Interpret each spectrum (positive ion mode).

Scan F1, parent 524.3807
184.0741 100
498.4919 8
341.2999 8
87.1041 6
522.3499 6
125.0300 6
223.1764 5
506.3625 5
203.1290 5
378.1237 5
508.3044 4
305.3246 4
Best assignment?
Composition C26H55NO7P+; not identified further. This scan alone may not settle the call. Estimated probability 0.95. Retention 396 s.
Peak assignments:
  506.3625 C26H53NO6P+ (H2O lost)
  305.3246 C22H41+
  203.1290 C10H19O4+
  184.0741 C5H15NO4P+

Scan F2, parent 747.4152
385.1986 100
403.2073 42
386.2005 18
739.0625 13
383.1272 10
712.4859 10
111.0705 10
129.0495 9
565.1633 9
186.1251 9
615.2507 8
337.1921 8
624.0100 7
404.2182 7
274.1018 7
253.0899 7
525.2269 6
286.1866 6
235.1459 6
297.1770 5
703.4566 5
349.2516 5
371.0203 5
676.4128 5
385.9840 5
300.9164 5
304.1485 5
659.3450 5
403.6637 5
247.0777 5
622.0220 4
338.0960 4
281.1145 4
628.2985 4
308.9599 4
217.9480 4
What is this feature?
Tentative composition C42H60NaO10+. Estimated probability 0.66. Retention 218 s.
Peak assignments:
  281.1145 C16H18NaO3+

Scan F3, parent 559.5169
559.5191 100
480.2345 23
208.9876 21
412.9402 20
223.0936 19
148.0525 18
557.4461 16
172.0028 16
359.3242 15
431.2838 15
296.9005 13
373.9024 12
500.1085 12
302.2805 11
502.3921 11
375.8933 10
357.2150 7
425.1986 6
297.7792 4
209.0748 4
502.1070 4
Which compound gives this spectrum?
Composition C34H68N2NaO2+; not identified further. Another ion of the same compound would help confirm this. Some main peaks are unassigned, so the spectrum may be mixed. Retention 590 s.

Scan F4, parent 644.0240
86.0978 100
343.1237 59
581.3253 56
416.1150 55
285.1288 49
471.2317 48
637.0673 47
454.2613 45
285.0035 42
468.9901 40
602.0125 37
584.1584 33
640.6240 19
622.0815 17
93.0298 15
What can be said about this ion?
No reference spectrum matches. No confident formula. Mass differences fit C2H2O to 602.0125. By mass alone: 86.0978 C5H12N+. Commonly read as 86.0978 (leucine or isoleucine immonium), though other structures fit. Retention 287 s.

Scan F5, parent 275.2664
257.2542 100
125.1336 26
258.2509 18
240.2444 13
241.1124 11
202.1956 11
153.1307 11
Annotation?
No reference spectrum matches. No confident formula. Mass differences fit H2O to 257.2542. Retention 444 s.

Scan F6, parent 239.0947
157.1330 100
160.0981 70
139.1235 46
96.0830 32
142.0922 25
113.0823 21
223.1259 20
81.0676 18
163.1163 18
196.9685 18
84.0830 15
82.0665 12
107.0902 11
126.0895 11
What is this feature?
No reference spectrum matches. No confident formula. By mass alone: 96.0830 C6H10N+, 84.0830 C5H10N+, 82.0665 C5H8N+. Commonly read as 84.0830 (lysine or pipecolate immonium), though other structures fit. Retention 162 s.

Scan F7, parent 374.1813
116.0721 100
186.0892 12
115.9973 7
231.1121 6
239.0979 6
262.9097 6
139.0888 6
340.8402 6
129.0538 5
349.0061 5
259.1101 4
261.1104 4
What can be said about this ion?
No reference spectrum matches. No confident formula. By mass alone: 139.0888 C7H11N2O+, 116.0721 C5H10NO2+. Retention 173 s.

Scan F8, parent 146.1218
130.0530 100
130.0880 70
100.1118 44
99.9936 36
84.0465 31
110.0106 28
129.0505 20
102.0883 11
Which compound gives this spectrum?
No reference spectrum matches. No confident formula. Retention 48 s.

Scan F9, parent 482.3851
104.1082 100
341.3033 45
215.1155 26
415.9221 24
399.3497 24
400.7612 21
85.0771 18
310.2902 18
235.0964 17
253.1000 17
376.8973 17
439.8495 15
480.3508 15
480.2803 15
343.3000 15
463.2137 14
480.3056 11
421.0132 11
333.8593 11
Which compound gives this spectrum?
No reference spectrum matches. No confident formula. By mass alone: 104.1082 C5H14NO+, 85.0771 C4H9N2+. Commonly read as 104.1082 (choline), though other structures fit. Retention 377 s.

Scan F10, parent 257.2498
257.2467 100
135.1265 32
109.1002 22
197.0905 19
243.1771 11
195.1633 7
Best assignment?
Tentative composition C16H33O2+. Retention 96 s.

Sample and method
Sample origin: Homo sapiens
Instrument: maXis
Preparation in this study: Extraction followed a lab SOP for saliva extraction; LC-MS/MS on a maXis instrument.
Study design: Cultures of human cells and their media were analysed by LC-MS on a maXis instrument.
Method: maXis
Material: cell culture
Study: Human cell cultures
Accession: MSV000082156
